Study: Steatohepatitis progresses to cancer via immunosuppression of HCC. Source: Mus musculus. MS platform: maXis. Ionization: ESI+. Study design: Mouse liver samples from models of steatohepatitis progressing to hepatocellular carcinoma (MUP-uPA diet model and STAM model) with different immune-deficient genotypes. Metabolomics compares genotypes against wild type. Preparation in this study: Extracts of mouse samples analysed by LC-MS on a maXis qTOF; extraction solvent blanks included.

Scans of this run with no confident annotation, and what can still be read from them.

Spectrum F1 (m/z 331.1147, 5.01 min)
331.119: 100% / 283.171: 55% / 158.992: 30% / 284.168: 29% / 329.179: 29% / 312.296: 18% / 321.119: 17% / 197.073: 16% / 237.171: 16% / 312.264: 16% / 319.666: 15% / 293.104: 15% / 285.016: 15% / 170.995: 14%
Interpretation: Unassigned.

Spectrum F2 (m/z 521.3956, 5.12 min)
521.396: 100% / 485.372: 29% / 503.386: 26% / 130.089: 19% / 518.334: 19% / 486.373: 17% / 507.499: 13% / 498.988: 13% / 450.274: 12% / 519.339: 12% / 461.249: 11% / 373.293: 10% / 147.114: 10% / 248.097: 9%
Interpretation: Tentative composition C30H53N2O5+. This scan alone may not settle the call.

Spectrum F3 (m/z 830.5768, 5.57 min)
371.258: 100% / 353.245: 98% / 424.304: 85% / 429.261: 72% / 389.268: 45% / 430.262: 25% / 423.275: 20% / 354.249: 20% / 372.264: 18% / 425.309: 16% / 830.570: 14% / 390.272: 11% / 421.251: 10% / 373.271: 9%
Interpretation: Likely 3-alpha-7-beta-12-keto, CC(CCC(=O)O)C1CCC2C3C(O)CC4CC(O)CCC4(C)C3CC(=O)C12C or a close isomer (C24H38O5, [2M+NH4]+). Likely class: Steroids and steroid derivatives. This ion alone may not settle the call.
Peaks: 353.245 = C24H33O2+ | 371.258 = C24H35O3+ | 389.268 = C24H37O4+ | 421.251 = C31H33O+ | 423.275 = C24H39O6+ | 424.304 = C24H42NO5+ | 429.261 = C26H37O5+ | 830.570 = C48H80NO10+ precursor

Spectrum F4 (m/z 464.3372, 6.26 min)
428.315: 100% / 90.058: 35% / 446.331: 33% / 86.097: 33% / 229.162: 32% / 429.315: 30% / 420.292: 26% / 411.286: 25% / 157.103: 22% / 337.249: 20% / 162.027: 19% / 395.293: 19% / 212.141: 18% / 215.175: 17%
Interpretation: Ion formula C27H46NO5+; adduct and structure open. Much of the strong signal is not assigned to this ion.

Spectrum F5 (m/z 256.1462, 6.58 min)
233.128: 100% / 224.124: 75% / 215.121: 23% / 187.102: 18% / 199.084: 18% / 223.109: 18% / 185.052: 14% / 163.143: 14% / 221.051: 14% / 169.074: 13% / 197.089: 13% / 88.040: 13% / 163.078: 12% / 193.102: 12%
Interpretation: Unknown.

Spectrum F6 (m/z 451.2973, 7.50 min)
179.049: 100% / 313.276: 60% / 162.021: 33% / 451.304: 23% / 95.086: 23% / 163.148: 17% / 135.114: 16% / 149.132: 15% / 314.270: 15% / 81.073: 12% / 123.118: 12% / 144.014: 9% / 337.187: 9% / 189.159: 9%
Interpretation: Tentative composition C25H43N2O3S+.
Chance of each structure for C25H42N2O3S [M+H]+: S-[(2E,6E,10E)-geranylgeranyl]-cysteinylglycine, CC(C)=CCCC(C)=CCCC(C)=CCCC(C)=CCSCC(N)C(=O)NCC(=O)O, p=0.16 | other, p=0.84
Peaks: 95.086 = C7H11+ | 123.118 = C9H15+ | 149.132 = C11H17+ | 163.148 = C12H19+ | 189.159 = C9H21N2O2+ | 313.276 = C22H35N+• | 314.270 = C21H34N2+•

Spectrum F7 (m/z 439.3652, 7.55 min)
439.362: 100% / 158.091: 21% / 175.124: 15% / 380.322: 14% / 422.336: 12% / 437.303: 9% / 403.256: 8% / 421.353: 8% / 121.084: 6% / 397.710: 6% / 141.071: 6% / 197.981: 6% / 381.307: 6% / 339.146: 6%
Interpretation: Ion formula C24H47N4O3+; adduct and structure open. This scan alone may not settle the call.

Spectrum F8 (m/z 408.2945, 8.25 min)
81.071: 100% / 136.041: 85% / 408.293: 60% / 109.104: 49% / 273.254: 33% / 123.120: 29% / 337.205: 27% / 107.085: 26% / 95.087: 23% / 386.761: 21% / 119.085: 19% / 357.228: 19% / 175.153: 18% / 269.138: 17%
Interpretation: Tentative composition C24H42NO2S+. This scan alone may not settle the call. Much of the strong signal is not assigned to this ion.
